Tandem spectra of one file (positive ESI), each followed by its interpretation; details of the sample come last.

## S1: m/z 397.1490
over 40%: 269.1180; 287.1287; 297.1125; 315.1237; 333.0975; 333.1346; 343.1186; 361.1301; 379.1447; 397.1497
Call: Ion C19H25O9+, likely [M+H]+ of C19H24O9; structure open. Eluted at 3.7 min.
Fragment ions: 397.1497 = C19H25O9+ precursor; 333.0975 = C17H17O7+; 297.1125 = C18H17O4+; 269.1180 = C17H17O3+

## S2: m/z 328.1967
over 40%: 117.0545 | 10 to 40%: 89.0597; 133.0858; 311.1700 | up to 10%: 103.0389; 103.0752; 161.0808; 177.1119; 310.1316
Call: [M+NH4]+ of C13H26O8, probably COC(=O)COCCOCCOCCOCCOCCO. Eluted at 3.8 min.
Fragment ions: 311.1700 = C13H27O8+; 177.1119 = C8H17O4+; 161.0808 = C7H13O4+; 133.0858 = C6H13O3+; 117.0545 = C5H9O3+; 103.0752 = C5H11O2+; 103.0389 = C4H7O3+; 89.0597 = C4H9O2+
Chance of each structure for C13H26O8 [M+NH4]+: COC(=O)COCCOCCOCCOCCOCCO 0.73; none of these 0.27

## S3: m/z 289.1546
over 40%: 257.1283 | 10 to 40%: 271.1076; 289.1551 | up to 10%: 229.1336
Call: [M+H]+ of C16H20N2O3; best candidate, uncertain: COC(=O)c1ccc(C)cc1C1=NC(C)(C(C)C)C(=O)N1. Eluted at 3.7 min.
Fragment ions: 289.1551 = C16H21N2O3+ precursor; 257.1283 = C15H17N2O2+; 229.1336 = C14H17N2O+
Chance of each structure for C16H20N2O3 [M+H]+: COC(=O)c1ccc(C)cc1C1=NC(C)(C(C)C)C(=O)N1 0.62; Imazamethabenz methyl (meta), COC(=O)c1cc(C)ccc1C1=NC(C)(C(C)C)C(=O)N1 0.16; Rollipyrrole, C=CC1=C(C)C(=O)NC1(C=C1NC(=O)C(CC)=C1C)OC 0.06; CCC1=C(C)C(=O)NC1=Cc1[nH]c(C)c(C(=O)OC)c1C 0.04; none of these 0.12

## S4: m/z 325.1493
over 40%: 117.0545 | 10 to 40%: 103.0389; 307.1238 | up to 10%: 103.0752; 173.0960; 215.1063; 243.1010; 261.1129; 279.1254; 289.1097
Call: [M+H]+ of C13H24O9; a weak lead is COC(=O)COCCOCCOCCOCCOCC(=O)O or something close to it. Eluted at 3.9 min.
Fragment ions: 173.0960 = C12H13O+; 117.0545 = C5H9O3+; 103.0752 = C5H11O2+; 103.0389 = C4H7O3+
Chance of each structure for C13H24O9 [M+H]+: COC(=O)COCCOCCOCCOCCOCC(=O)O 0.27; none of these 0.73

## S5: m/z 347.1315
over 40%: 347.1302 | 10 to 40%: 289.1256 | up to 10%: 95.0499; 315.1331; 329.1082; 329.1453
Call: Ion C13H24NaO9+, likely [M+Na]+ of C13H24O9; structure open. Another ion of the same compound would help confirm this. Eluted at 3.9 min.
Fragment ions: 347.1302 = C13H24NaO9+ precursor; 289.1256 = C11H22NaO7+

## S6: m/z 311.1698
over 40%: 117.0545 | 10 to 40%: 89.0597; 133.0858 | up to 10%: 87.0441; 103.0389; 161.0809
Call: [M+H]+ of C13H26O8; best candidate, uncertain: COC(=O)COCCOCCOCCOCCOCCO. Eluted at 3.7 min.
Fragment ions: 161.0809 = C7H13O4+; 133.0858 = C6H13O3+; 117.0545 = C5H9O3+; 89.0597 = C4H9O2+
Chance of each structure for C13H26O8 [M+H]+: COC(=O)COCCOCCOCCOCCOCCO 0.63; none of these 0.37

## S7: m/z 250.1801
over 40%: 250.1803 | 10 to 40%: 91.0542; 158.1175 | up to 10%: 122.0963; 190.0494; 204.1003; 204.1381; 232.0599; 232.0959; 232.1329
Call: Ion C15H24NO2+, likely [M]+ of C15H24NO2; structure open. Eluted at 3.7 min.
Fragment ions: 250.1803 = C15H24NO2+ precursor; 158.1175 = C8H16NO2+; 91.0542 = C7H7+
Chance of each structure: C[N+](C)(CCCCCC(=O)O)Cc1ccccc1 as [M]+ (in silico) 0.21; 8-(benzylamino)octanoic acid, O=C(O)CCCCCCCNCc1ccccc1 as [M+H]+ 0.03; none of these 0.76

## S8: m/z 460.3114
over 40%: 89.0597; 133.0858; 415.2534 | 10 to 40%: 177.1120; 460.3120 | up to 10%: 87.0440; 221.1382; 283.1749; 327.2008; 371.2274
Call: [M+NH4]+ of C20H42O10; best candidate, uncertain: PEG-10EO, CCOCCOCCOCCOCCOCCOCCOCCOCCOCCO. Eluted at 3.9 min.
Fragment ions: 460.3120 = C20H46NO10+ precursor; 415.2534 = C18H39O10+; 371.2274 = C16H35O9+; 327.2008 = C14H31O8+; 283.1749 = C12H27O7+; 221.1382 = C10H21O5+; 177.1120 = C8H17O4+; 133.0858 = C6H13O3+; 89.0597 = C4H9O2+; 87.0440 = C4H7O2+
Chance of each structure for C20H42O10 [M+NH4]+: PEG-10EO, CCOCCOCCOCCOCCOCCOCCOCCOCCOCCO 0.55; none of these 0.45

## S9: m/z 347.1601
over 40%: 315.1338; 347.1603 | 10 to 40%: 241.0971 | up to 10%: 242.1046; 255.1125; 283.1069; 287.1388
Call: [M+H]+ of C18H22N2O5; a weak lead is COc1cc(-c2nc3c(n2O)C(=O)CC(C)(C)C3)cc(OC)c1OC or something close to it. Eluted at 3.8 min.
Fragment ions: 347.1603 = C18H23N2O5+ precursor; 315.1338 = C17H19N2O4+; 283.1069 = C16H15N2O3+; 241.0971 = C14H13N2O2+

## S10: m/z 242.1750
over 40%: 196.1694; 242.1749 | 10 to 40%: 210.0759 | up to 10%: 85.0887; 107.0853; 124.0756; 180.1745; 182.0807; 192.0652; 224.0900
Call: Ion C13H24NO3+, likely [M+H]+ of C13H23NO3; structure open. Eluted at 3.8 min.
Fragment ions: 242.1749 = C13H24NO3+ precursor; 196.1694 = C12H22NO+; 180.1745 = C12H22N+; 124.0756 = C7H10NO+; 107.0853 = C8H11+

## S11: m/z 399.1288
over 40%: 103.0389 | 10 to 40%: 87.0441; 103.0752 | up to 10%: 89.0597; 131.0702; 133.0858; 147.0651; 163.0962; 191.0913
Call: Probably not a sample metabolite as such: magnesium adduct ion, MgC18H21N3O6+. Eluted at 3.8 min.

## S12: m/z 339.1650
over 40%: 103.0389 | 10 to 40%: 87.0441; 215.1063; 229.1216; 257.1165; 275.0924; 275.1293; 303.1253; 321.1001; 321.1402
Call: Ion formula probably C14H27O9+. Eluted at 3.9 min.

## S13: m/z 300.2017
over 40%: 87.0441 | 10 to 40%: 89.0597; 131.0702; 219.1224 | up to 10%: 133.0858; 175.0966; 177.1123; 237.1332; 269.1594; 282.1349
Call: [M+NH4]+ of C12H26O7; a weak lead is Hexaethylene glycol, OCCOCCOCCOCCOCCOCCO or something close to it. Eluted at 3.6 min.
Fragment ions: 237.1332 = C10H21O6+; 219.1224 = C10H19O5+; 133.0858 = C6H13O3+; 131.0702 = C6H11O3+; 89.0597 = C4H9O2+; 87.0441 = C4H7O2+
Chance of each structure for C12H26O7 [M+NH4]+: Hexaethylene glycol, OCCOCCOCCOCCOCCOCCO 0.44; none of these 0.56

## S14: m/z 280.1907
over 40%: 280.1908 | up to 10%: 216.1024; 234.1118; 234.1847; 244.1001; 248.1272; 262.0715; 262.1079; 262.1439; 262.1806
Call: Ion formula probably C16H26NO3+. Eluted at 3.7 min.

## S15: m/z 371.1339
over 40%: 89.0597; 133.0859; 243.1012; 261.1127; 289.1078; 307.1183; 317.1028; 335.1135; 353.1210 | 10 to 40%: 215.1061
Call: Ion C17H23O9+, likely [M+H]+ of C17H22O9; structure open. Eluted at 3.7 min.
Fragment ions: 307.1183 = C16H19O6+; 289.1078 = C16H17O5+; 261.1127 = C15H17O4+; 243.1012 = C15H15O3+; 215.1061 = C14H15O2+; 133.0859 = C6H13O3+; 89.0597 = C4H9O2+

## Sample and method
Source given for the study: environmental samples
Instrument: Q Exactive
Preparation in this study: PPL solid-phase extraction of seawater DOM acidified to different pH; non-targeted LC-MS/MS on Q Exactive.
Study design: Ocean dissolved organic matter (DOM) from a coastal pier was extracted on PPL sorbent at different sample pH values to optimize extraction. Duplicate extractions at pH 3 to 6 are compared, with blanks included.
Sample metadata: material: seawater dissolved organic matter; extract: PPL solid-phase extraction at pH 5; treatment: sample pH 5 before extraction; setting: coastal pier, seawater
Data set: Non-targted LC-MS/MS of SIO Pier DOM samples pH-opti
Keywords: DOM, non-targted metabolomics, San Diego, Ocean
